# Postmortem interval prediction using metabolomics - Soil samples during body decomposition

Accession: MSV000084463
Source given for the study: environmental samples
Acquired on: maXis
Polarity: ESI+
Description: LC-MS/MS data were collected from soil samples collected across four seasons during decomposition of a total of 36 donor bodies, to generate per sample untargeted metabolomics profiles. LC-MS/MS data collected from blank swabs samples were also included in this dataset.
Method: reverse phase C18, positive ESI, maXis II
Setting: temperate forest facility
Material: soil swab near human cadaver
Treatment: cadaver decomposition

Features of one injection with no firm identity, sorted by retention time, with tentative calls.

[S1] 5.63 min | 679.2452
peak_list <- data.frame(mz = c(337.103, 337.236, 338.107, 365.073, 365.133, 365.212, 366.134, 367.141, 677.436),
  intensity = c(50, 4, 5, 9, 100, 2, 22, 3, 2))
Best ion formula, uncertain: C38H40NaO10+. Another ion of the same compound would help confirm this.

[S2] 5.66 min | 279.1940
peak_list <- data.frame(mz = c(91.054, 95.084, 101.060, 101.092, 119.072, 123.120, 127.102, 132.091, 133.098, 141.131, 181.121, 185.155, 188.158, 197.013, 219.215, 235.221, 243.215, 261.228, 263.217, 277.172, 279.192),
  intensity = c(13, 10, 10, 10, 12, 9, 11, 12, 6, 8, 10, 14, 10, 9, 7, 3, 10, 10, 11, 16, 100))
Best ion formula, uncertain: C15H28NaO3+. Another ion of the same compound would help confirm this.

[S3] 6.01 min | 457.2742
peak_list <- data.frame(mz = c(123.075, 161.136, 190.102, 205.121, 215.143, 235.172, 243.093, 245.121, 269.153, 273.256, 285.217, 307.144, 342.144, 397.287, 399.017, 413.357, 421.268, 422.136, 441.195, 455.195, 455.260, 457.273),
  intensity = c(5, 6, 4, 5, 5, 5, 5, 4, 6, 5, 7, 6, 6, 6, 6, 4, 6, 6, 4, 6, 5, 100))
Best ion formula, uncertain: C22H42NaO8+. Another ion of the same compound would help confirm this.

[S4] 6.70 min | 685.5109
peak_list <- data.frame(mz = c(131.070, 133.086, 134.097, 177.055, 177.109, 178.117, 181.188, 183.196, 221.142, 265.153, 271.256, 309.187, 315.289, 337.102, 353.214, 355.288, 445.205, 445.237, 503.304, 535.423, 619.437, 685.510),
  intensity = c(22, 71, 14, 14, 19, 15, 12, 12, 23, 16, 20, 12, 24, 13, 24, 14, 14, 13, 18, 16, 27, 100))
No confident formula. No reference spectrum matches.

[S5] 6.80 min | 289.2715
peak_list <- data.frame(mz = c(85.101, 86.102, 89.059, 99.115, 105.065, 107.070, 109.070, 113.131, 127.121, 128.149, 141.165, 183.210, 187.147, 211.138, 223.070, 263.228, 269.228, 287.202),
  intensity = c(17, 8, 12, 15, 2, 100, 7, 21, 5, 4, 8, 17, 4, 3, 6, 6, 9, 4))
C17H37O3+; most likely C17H36O3 as [M+H]+. No structure assigned. A better scan would help confirm this.
Annotated peaks: 85.101 C6H13+ | 107.070 C4H11O3+ | 113.131 C8H17+ | 141.165 C10H21+ | 183.210 C13H27+
Ranked candidates for C17H36O3 [M+H]+: 2-(2-tridecoxyethoxy)ethanol, CCCCCCCCCCCCCOCCOCCO: 0.10 | other: 0.90

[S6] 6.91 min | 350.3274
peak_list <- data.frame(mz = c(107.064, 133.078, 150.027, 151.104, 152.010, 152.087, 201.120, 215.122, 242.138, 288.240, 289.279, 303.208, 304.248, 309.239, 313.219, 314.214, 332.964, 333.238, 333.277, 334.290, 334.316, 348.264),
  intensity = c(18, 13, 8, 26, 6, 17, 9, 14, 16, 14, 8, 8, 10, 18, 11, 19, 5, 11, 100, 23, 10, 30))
Best ion formula, uncertain: C19H44NO4+. A better scan would help confirm this. Some main peaks are unassigned, so the spectrum may be mixed.

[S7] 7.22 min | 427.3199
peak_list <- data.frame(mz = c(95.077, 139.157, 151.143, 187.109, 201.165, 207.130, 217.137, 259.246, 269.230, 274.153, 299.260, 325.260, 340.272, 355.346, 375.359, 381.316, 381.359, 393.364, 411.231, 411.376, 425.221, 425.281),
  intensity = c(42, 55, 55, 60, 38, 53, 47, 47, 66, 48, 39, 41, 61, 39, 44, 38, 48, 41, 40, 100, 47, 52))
Neutral losses: CH2O2 to 381.316. No confident formula. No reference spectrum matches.

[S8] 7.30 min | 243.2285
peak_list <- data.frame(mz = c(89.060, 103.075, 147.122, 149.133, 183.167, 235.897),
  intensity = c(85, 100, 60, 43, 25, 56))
No confident formula. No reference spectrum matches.

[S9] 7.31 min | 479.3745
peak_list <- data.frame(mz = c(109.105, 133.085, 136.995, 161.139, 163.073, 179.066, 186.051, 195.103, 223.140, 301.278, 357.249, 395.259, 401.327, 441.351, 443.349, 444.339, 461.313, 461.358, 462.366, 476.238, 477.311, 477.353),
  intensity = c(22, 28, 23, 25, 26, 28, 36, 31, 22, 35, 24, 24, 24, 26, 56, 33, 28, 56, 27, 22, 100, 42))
Neutral losses: H2O + NH3 to 444.339, C6H6 to 401.327. Small ions: 161.139 C6H17N4O+. No confident formula. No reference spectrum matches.

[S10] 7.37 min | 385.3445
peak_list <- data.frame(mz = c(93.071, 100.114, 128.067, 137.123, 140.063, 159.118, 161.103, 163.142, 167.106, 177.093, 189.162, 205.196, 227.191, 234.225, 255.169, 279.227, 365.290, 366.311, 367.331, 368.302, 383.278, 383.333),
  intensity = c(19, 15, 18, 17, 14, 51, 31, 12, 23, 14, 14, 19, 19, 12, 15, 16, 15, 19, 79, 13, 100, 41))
Small ions: 93.071 C7H9+. No confident formula. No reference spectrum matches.

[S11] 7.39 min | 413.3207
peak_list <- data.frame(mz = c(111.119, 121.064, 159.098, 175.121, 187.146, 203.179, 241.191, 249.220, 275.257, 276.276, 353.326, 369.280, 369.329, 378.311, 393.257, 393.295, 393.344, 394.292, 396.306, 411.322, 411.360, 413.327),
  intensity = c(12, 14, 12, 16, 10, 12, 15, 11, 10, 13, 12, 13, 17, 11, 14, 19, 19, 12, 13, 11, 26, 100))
Neutral losses: CO2 to 369.329. No confident formula. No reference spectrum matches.

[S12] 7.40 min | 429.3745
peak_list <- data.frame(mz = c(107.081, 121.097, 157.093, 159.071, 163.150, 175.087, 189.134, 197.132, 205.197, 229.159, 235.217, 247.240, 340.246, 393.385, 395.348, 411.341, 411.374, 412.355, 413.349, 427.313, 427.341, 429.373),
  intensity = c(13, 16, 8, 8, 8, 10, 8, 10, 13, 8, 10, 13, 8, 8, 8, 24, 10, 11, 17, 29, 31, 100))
Best ion formula, uncertain: C29H49O2+. A better scan would help confirm this.

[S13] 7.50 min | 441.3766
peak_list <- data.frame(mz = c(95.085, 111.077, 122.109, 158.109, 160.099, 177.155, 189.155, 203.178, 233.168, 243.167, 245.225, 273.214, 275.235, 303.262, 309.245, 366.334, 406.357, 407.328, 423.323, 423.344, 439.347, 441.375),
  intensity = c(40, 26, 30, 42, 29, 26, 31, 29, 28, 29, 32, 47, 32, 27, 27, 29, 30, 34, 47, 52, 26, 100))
Best ion formula, uncertain: C30H49O2+. A better scan would help confirm this.

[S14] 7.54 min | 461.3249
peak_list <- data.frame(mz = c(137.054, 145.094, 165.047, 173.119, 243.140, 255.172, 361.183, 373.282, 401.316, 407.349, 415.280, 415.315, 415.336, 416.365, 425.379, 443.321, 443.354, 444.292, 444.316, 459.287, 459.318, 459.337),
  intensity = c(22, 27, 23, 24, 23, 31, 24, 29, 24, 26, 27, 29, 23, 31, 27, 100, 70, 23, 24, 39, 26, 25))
Neutral losses: C2H6O to 415.280. No confident formula. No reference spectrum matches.

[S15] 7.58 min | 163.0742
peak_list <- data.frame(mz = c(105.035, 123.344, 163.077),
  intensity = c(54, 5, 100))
Composition C10H11O2+; not identified further. A better scan would help confirm this.

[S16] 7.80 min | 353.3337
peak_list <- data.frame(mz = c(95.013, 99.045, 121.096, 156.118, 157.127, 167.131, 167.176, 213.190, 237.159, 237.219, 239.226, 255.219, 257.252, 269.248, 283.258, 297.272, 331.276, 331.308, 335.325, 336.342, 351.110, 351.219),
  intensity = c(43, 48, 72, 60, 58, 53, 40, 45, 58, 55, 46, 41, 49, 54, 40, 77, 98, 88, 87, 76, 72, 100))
Neutral losses: H2O to 335.325, C4H8 to 297.272. No confident formula. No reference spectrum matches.

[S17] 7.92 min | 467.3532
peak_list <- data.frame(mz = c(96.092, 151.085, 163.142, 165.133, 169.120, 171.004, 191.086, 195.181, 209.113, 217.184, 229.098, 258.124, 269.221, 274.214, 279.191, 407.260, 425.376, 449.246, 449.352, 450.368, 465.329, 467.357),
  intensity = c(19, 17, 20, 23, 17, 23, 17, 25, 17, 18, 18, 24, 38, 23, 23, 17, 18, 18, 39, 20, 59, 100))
Small ions: 163.142 C7H19N2O2+. No confident formula. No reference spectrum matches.

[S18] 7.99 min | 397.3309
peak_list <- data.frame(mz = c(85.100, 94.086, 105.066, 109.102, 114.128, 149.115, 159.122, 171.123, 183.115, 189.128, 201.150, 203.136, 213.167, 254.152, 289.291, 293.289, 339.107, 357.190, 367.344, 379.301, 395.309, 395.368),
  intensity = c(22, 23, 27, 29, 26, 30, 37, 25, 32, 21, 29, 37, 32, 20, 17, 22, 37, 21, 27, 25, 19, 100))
Small ions: 114.128 C7H16N+, 109.102 C8H13+, 85.100 C6H13+. No confident formula. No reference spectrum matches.

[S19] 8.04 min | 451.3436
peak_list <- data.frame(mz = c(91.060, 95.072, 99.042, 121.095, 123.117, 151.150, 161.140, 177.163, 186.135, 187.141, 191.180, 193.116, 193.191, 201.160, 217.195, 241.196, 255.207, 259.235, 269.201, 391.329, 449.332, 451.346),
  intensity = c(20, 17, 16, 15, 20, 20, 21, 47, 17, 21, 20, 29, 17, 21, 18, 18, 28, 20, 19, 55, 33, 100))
Small ions: 161.140 C6H17N4O+, 123.117 C9H15+. No confident formula. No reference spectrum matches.

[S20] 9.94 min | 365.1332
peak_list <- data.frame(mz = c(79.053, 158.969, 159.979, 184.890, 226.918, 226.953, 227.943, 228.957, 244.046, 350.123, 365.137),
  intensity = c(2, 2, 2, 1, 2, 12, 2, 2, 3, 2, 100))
Composition C20H22NaO5+; not identified further. Another ion of the same compound would help confirm this.
